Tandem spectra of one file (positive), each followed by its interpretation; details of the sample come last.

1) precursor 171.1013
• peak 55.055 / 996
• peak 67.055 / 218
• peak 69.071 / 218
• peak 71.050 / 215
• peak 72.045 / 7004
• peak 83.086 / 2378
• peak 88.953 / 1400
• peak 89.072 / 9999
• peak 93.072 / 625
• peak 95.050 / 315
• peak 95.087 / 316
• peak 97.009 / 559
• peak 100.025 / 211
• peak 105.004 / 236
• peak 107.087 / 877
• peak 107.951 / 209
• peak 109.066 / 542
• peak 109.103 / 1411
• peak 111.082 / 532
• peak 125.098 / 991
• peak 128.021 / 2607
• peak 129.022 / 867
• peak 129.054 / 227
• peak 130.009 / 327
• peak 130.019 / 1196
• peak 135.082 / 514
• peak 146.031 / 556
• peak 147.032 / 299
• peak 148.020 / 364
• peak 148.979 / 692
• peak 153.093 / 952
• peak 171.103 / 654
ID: The ion is C9H15O3+. Another ion of the same compound would help confirm this. Some main peaks are unassigned, so the spectrum may be mixed. RT 1.1 min.

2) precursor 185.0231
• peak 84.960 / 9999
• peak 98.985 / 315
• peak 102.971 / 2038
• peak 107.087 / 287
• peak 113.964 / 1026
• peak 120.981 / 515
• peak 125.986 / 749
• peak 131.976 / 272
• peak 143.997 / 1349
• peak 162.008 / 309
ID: Reads as calcium adduct ion (CaC6H8N3Na+). Estimated probability 0.73. RT 1.0 min.

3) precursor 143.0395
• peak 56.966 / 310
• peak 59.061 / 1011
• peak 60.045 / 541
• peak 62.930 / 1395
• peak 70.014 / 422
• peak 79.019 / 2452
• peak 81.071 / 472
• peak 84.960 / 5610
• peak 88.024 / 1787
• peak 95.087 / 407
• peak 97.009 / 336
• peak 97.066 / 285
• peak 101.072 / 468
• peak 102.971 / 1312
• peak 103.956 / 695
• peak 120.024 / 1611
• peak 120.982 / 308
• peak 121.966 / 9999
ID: No annotation. RT 1.1 min.

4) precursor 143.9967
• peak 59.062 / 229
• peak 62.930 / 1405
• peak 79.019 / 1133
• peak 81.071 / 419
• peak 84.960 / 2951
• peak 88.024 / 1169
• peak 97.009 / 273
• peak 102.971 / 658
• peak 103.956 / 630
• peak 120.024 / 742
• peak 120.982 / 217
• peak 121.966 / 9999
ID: Likely inorganic or metal-containing ion. This scan alone may not settle the call. Estimated probability 0.75. RT 1.1 min.

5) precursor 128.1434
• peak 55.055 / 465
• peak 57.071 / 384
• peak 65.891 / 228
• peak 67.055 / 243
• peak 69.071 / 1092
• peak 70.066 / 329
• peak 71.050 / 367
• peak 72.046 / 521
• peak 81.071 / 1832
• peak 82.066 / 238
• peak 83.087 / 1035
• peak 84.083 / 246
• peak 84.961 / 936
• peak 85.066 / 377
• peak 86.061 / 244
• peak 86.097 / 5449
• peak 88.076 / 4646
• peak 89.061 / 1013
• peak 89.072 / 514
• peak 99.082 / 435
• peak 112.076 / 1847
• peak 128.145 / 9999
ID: Neutral losses: C3H6 to 86.097, C2H7N to 83.087, C3H9N to 69.071. Fragments: 86.097 C5H12N+, 69.071 C5H9+. Ion formula probably C8H18N+. RT 1.1 min.

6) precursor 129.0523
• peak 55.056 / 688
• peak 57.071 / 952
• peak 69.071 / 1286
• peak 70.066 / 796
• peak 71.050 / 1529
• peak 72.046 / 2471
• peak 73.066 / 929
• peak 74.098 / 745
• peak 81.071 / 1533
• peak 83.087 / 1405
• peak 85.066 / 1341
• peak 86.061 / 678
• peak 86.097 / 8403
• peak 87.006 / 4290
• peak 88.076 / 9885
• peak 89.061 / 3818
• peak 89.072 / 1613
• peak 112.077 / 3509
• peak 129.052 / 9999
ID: Neutral losses: C3H6 to 87.006. Fragments with one fitting formula: 89.061 C4H9O2+, 73.066 C4H9O+, 57.071 C4H9+. RT 1.1 min.

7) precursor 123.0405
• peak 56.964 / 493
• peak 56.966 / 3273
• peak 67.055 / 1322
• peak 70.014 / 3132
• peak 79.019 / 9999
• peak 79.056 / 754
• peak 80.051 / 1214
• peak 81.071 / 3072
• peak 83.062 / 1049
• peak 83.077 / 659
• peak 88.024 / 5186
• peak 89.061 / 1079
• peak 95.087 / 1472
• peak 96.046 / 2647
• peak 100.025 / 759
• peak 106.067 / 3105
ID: Unknown. RT 1.1 min.

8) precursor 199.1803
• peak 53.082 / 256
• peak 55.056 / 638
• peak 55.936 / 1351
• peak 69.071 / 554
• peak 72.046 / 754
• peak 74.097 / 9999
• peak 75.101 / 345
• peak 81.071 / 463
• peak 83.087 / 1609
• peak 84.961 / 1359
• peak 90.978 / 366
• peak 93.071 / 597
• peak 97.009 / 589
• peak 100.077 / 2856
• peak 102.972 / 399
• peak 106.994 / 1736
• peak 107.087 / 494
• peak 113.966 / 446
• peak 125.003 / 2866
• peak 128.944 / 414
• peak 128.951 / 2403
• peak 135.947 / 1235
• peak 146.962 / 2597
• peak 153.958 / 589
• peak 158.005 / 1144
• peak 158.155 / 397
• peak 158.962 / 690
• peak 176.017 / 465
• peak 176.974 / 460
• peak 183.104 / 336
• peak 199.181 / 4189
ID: Peaks explained: 100.077 C5H10NO+, 74.097 C4H12N+. C11H23N2O+; most likely C11H22N2O as [M+H]+. No structure assigned. RT 1.1 min.

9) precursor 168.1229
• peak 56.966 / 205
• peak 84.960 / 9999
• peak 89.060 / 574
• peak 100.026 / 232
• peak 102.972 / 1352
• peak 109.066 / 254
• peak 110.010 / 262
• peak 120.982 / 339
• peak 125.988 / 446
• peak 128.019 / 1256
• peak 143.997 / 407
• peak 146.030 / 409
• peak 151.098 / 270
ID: The ion is C6H18NO4+. Some main peaks are unassigned, so the spectrum may be mixed. RT 1.1 min.

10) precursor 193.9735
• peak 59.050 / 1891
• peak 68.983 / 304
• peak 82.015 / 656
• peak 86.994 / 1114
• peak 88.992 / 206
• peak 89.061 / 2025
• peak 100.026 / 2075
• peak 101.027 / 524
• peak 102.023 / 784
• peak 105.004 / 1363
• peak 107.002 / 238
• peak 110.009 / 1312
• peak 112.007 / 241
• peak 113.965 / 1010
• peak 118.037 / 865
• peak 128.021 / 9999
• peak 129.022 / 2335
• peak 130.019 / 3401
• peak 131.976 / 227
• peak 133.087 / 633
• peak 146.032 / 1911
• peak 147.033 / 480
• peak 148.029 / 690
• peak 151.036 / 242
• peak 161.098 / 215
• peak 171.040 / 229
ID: Unknown. RT 1.0 min.

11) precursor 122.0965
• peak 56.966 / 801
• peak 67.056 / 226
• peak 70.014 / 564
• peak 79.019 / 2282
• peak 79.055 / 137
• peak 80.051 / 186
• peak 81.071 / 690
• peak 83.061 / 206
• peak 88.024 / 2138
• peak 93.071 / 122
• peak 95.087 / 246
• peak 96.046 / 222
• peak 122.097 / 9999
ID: Neutral losses: HCN to 95.087. The ion is C8H12N+. RT 1.2 min.

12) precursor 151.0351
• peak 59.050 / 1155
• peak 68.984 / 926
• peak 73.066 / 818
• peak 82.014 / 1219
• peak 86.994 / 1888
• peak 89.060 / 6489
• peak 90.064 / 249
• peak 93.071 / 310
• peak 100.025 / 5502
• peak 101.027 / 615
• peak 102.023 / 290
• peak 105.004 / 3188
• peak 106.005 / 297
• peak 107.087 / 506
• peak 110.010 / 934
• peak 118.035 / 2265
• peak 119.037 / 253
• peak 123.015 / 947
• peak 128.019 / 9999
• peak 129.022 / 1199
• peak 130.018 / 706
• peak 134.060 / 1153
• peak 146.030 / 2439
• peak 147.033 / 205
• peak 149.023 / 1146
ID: Reads as magnesium adduct ion (MgC5H7N2O2+). Estimated probability 0.79. RT 1.2 min.

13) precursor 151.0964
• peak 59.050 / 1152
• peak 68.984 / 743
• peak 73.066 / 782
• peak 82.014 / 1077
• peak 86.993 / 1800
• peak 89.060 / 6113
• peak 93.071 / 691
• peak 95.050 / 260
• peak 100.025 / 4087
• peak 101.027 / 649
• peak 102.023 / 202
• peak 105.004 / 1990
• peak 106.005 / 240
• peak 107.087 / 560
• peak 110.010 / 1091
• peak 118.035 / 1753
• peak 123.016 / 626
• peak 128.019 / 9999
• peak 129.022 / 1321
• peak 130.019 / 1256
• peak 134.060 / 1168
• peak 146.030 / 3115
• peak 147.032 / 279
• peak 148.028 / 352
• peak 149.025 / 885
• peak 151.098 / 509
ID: Fragment formulas: 89.060 C4H9O2+, 73.066 C4H9O+, 59.050 C3H7O+. The ion is C6H15O4+. Some main peaks are unassigned, so the spectrum may be mixed. RT 1.1 min.

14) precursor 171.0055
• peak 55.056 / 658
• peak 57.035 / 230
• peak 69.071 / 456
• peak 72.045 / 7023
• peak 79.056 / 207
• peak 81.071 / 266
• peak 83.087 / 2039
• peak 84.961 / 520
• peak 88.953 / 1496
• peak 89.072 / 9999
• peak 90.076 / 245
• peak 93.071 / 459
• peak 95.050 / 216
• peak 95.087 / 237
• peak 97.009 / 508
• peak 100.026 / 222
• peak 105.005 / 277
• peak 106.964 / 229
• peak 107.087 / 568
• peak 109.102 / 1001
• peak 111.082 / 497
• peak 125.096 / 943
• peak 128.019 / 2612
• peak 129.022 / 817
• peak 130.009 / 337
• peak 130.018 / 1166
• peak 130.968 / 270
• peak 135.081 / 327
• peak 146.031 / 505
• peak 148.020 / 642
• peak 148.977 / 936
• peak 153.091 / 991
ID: No confident match or formula. RT 1.1 min.

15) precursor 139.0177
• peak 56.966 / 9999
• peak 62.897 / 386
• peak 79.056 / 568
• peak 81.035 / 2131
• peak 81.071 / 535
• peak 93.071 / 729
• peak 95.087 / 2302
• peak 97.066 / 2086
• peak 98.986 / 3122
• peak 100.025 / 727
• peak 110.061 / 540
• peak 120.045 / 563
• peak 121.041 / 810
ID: Reads as calcium adduct ion (CaC4H7N2O+). This scan alone may not settle the call. Estimated probability 0.76. RT 1.2 min.

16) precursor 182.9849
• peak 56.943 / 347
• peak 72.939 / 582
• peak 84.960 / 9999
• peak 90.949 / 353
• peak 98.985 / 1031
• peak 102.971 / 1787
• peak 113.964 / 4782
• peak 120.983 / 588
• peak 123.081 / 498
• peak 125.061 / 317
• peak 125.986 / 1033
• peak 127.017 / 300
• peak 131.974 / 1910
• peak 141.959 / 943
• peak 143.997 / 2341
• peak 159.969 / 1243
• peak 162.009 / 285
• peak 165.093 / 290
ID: Likely inorganic or metal-containing ion. Estimated probability 0.80. RT 1.2 min.

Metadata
Study organism: Law enforcement seizures, Powder
Preparation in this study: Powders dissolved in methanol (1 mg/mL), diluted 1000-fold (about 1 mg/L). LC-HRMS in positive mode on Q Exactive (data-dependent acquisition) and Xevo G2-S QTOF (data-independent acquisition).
Extract: methanol
Material: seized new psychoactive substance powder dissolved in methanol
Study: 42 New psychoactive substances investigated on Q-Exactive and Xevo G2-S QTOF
